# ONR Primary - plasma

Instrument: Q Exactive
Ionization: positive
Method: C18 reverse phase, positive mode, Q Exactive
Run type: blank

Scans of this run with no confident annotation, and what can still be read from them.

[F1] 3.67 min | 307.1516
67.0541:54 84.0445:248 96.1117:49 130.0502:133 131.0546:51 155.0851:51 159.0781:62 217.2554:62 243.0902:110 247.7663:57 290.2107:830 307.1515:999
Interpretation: By mass alone: 155.0851 C12H11+, 130.0502 C5H8NO3+, 84.0445 C4H6NO+, 67.0541 C5H7+. Often a marker: 84.0445 (glutamate or glutamine fragment); isomers are possible.

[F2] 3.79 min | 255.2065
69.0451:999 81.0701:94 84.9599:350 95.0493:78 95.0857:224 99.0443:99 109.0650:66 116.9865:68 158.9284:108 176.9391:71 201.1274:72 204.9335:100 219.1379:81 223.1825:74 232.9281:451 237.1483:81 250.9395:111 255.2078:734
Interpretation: Best ion formula, uncertain: C14H27N2O2+.
Annotated peaks: 255.2078 = C14H27N2O2+ (precursor); 109.0650 = C7H9O+; 99.0443 = C5H7O2+; 95.0857 = C7H11+; 95.0493 = C6H7O+; 81.0701 = C6H9+; 69.0451 = C3H5N2+

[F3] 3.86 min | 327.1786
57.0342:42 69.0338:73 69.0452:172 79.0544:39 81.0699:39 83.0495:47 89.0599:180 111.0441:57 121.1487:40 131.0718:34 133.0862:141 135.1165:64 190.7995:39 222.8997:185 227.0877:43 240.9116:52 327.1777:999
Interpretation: By mass alone: 135.1165 C10H15+, 133.0862 C6H13O3+, 111.0441 C6H7O2+, 89.0599 C4H9O2+, 83.0495 C5H7O+, 81.0699 C6H9+, 79.0544 C6H7+, 69.0452 C3H5N2+, 69.0338 C4H5O+, 57.0342 C3H5O+. Often a marker: 133.0862 (polyethylene glycol unit), 89.0599 (polyethylene glycol unit); isomers are possible.

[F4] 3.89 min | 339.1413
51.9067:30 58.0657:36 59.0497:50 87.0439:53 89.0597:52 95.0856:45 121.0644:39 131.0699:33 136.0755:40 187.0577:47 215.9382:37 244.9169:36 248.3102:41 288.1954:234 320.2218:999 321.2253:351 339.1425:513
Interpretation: By mass alone: 89.0597 C4H9O2+, 87.0439 C4H7O2+.

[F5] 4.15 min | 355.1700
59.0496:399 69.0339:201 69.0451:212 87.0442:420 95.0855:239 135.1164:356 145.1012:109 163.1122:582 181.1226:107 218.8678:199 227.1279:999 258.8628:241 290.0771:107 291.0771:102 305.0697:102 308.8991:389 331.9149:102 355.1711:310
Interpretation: By mass alone: 163.1122 C11H15O+, 145.1012 C11H13+, 135.1164 C10H15+, 95.0855 C7H11+, 87.0442 C4H7O2+, 69.0451 C3H5N2+, 69.0339 C4H5O+, 59.0496 C3H7O+. Candidate ion formulas, none certain: C13H27N2O9+, score 0.09.

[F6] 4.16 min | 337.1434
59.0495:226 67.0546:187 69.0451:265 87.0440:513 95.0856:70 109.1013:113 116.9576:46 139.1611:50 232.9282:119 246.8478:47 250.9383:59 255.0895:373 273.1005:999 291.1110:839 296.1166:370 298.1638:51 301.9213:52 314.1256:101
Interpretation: By mass alone: 109.1013 C8H13+, 95.0856 C7H11+, 87.0440 C4H7O2+, 69.0451 C3H5N2+, 67.0546 C5H7+, 59.0495 C3H7O+.

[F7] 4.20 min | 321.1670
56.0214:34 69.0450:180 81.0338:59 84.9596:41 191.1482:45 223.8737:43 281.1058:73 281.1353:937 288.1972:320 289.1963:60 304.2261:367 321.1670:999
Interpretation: By mass alone: 81.0338 C5H5O+, 69.0450 C3H5N2+.

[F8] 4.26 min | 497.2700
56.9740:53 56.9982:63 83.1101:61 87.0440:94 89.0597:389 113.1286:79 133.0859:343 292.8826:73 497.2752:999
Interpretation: By mass alone: 89.0597 C4H9O2+, 87.0440 C4H7O2+. Often a marker: 89.0597 (polyethylene glycol unit); isomers are possible.

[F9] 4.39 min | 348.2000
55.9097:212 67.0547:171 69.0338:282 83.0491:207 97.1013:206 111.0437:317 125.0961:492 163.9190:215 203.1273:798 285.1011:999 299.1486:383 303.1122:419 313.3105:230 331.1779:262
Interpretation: By mass alone: 125.0961 C8H13O+, 97.1013 C7H13+, 69.0338 C4H5O+, 67.0547 C5H7+.

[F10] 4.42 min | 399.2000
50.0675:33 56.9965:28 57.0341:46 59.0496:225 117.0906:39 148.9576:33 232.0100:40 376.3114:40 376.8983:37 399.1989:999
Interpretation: By mass alone: 59.0496 C3H7O+, 57.0341 C3H5O+, 56.9965 C2HO2+. Candidate ion formulas, none certain: C20H31O8+, score 0.18.

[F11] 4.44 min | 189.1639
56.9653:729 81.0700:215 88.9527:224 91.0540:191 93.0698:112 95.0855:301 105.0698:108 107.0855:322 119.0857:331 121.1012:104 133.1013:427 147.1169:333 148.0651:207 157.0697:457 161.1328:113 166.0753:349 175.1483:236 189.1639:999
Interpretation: Ion formula C14H21+; adduct and structure open.
Annotated peaks: 189.1639 = C14H21+ (precursor); 175.1483 = C13H19+ (CH2 lost); 161.1328 = C12H17+ (C2H4 lost); 147.1169 = C11H15+ (C3H6 lost); 133.1013 = C10H13+ (C4H8 lost); 121.1012 = C9H13+ (C5H8 lost); 119.0857 = C9H11+ (C5H10 lost); 107.0855 = C8H11+ (C6H10 lost); 105.0698 = C8H9+ (C6H12 lost); 95.0855 = C7H11+ (C7H10 lost); 93.0698 = C7H9+ (C7H12 lost); 91.0540 = C7H7+ (C7H14 lost); 81.0700 = C6H9+

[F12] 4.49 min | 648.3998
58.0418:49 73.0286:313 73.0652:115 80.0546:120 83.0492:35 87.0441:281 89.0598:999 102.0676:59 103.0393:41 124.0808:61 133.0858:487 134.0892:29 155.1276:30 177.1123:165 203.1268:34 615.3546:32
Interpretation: By mass alone: 89.0598 C4H9O2+, 87.0441 C4H7O2+, 73.0652 C4H9O+, 73.0286 C3H5O2+. Often a marker: 89.0598 (polyethylene glycol unit); isomers are possible.

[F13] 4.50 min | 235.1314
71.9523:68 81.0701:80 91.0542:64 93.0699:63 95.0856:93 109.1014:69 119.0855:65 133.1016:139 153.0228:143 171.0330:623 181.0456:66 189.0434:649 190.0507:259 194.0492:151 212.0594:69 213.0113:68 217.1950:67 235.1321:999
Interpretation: Best ion formula, uncertain: C12H20NaO3+. Another ion of the same compound would help confirm this. Some main peaks are unassigned, so the spectrum may be mixed.

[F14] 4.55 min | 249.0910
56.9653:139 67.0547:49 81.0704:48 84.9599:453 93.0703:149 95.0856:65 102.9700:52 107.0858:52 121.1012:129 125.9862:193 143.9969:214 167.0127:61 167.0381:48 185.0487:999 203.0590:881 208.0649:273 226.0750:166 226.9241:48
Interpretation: Probably not a sample metabolite as such: calcium adduct ion, CaC11H17N2O2+.

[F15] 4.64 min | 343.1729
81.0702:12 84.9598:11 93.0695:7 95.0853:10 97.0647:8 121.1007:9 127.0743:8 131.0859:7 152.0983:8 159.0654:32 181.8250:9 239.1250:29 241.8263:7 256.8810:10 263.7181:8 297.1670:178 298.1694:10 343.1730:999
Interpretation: Best ion formula, uncertain: C15H28NaO7+.
Annotated peaks: 343.1730 = C15H28NaO7+ (precursor); 297.1670 = C14H26NaO5+ (CH2O2 lost); 239.1250 = C11H20NaO4+; 159.0654 = C7H11O4+; 131.0859 = C10H11+; 121.1007 = C9H13+; 97.0647 = C6H9O+; 95.0853 = C7H11+; 93.0695 = C7H9+; 81.0702 = C6H9+

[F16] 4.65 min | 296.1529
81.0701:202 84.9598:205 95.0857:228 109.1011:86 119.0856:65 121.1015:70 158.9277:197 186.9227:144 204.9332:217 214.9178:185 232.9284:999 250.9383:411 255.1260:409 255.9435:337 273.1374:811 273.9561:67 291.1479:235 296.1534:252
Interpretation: By mass alone: 121.1015 C9H13+, 119.0856 C9H11+, 109.1011 C8H13+, 95.0857 C7H11+, 81.0701 C6H9+.

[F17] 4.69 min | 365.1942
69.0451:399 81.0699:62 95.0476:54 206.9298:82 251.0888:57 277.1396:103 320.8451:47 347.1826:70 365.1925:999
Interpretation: Precursor loses H2O to 347.1826. By mass alone: 81.0699 C6H9+, 69.0451 C3H5N2+.

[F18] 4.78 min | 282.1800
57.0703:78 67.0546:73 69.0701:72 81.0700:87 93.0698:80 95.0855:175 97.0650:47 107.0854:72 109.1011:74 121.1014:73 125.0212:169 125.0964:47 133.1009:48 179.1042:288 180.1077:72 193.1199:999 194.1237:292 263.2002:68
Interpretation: By mass alone: 121.1014 C9H13+, 109.1011 C8H13+, 107.0854 C8H11+, 95.0855 C7H11+, 93.0698 C7H9+, 81.0700 C6H9+, 69.0701 C5H9+, 67.0546 C5H7+, 57.0703 C4H9+.

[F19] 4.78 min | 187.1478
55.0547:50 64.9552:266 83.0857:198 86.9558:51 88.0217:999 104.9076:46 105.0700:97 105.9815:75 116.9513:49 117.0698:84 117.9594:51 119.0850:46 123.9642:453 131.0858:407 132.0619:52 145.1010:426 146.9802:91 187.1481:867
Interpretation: Ion formula C14H19+; adduct and structure open. Possibly formed in the source.

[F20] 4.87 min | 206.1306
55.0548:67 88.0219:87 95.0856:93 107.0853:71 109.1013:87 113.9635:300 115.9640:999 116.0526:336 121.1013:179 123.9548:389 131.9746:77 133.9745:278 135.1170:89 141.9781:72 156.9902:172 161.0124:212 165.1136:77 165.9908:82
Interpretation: By mass alone: 135.1170 C10H15+, 121.1013 C9H13+, 109.1013 C8H13+, 107.0853 C8H11+, 95.0856 C7H11+, 55.0548 C4H7+.

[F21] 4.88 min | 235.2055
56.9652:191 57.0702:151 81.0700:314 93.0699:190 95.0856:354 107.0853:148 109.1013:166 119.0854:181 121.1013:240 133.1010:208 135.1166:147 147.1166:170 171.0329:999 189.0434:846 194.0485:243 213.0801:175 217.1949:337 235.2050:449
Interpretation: Likely formula C16H26O ([M+H]+, ion C16H27O+).
Annotated peaks: 235.2050 = C16H27O+ (precursor); 217.1949 = C16H25+ (H2O lost); 147.1166 = C11H15+ (C5H12O lost); 135.1166 = C10H15+; 133.1010 = C10H13+; 121.1013 = C9H13+; 119.0854 = C9H11+; 109.1013 = C8H13+; 107.0853 = C8H11+; 95.0856 = C7H11+; 93.0699 = C7H9+; 81.0700 = C6H9+; 57.0702 = C4H9+

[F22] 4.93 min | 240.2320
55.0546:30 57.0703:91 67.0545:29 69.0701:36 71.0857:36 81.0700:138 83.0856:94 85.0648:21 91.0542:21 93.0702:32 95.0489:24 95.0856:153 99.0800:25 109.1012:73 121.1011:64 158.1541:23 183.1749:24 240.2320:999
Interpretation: Likely formula C15H29NO ([M+H]+, ion C15H30NO+).
Annotated peaks: 240.2320 = C15H30NO+ (precursor); 183.1749 = C12H23O+ (C3H7N lost); 158.1541 = C9H20NO+ (C6H10 lost); 121.1011 = C9H13+; 109.1012 = C8H13+; 99.0800 = C6H11O+; 95.0856 = C7H11+; 95.0489 = C6H7O+; 93.0702 = C7H9+; 91.0542 = C7H7+; 85.0648 = C5H9O+; 83.0856 = C6H11+; 81.0700 = C6H9+; 71.0857 = C5H11+; 69.0701 = C5H9+; 67.0545 = C5H7+; 57.0703 = C4H9+; 55.0546 = C4H7+

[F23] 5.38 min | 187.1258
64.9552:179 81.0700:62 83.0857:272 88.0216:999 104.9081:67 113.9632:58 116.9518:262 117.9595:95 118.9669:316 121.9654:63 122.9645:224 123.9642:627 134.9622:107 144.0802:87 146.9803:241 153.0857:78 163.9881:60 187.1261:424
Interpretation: Best ion formula, uncertain: C9H19N2S+. This spectrum alone may not be enough to confirm it.

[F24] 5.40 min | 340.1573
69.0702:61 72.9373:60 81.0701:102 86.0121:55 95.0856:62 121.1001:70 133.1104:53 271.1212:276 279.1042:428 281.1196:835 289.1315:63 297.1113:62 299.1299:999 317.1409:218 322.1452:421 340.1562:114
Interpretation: Best ion formula, uncertain: C17H26NO4S+. This spectrum alone may not be enough to confirm it.
Annotated peaks: 340.1562 = C17H26NO4S+ (precursor); 299.1299 = C15H23O4S+ (C2H3N lost); 281.1196 = C15H21O3S+ (C2H5NO lost); 279.1042 = C15H19O3S+ (C2H7NO lost); 95.0856 = C7H11+; 81.0701 = C6H9+; 69.0702 = C5H9+

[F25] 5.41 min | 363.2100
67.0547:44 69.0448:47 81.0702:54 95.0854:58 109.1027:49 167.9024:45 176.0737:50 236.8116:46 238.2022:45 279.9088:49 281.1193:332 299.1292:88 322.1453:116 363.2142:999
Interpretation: By mass alone: 95.0854 C7H11+, 81.0702 C6H9+, 69.0448 C3H5N2+, 67.0547 C5H7+.
